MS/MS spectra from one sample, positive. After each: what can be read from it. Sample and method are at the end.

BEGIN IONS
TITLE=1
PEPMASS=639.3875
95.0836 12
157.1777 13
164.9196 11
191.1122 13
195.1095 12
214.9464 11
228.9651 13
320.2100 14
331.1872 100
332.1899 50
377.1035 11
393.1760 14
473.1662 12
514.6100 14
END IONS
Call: Ion formula probably C36H56NaO8+. This scan alone may not settle the call. Some main peaks are unassigned, so the spectrum may be mixed. tR 403 s.

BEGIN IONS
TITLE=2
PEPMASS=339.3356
86.0971 6 C5H12N+
112.0762 20 C6H10NO+
187.0937 10
217.0235 9
246.0825 6
252.0180 16
256.2741 10
297.2993 8
322.3087 100 C21H40NO+ (NH3 lost)
322.3502 10
323.3213 40
324.3138 11
324.3389 15
337.1838 8
END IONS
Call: A weak lead: FA 18:1 amide of 1,3-diaminopropane, C21H42N2O, [M+H]+. Estimated probability 0.57. tR 423 s.

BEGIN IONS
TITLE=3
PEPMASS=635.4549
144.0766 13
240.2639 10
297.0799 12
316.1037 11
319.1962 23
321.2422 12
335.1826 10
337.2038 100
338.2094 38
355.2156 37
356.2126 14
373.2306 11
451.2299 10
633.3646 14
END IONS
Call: No confident match or formula. tR 433 s.

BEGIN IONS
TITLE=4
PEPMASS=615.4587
84.0454 11
176.0708 12
238.1302 13
282.2552 16
290.1888 13
306.2502 14
309.2074 11 C18H29O4+
319.2234 100
320.2249 31
323.2550 19
375.6532 13
408.2491 13
497.1992 13
551.2957 13
END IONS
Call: Ion formula probably C36H64NaO6+. The call may need more than this one scan. Estimated probability 0.67. tR 451 s.

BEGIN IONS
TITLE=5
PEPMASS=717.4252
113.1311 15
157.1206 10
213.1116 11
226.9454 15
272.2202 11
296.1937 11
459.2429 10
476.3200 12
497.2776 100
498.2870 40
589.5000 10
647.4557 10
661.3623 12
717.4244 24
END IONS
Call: Mass differences fit C4H8 to 661.3623. Low-mass fragments fit 113.1311 C8H17+. tR 676 s.

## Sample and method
Organism listed for the study: Homo sapiens
Mass spectrometer: maXis
Study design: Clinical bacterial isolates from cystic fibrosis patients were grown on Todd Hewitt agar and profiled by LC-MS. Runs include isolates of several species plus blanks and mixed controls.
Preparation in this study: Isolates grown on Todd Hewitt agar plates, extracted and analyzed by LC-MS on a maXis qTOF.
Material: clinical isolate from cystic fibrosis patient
Medium: Todd Hewitt agar
Data set: CF Strains Todd Hewitt Agar
Tags: Cystic fibrosis, bacterial isolates
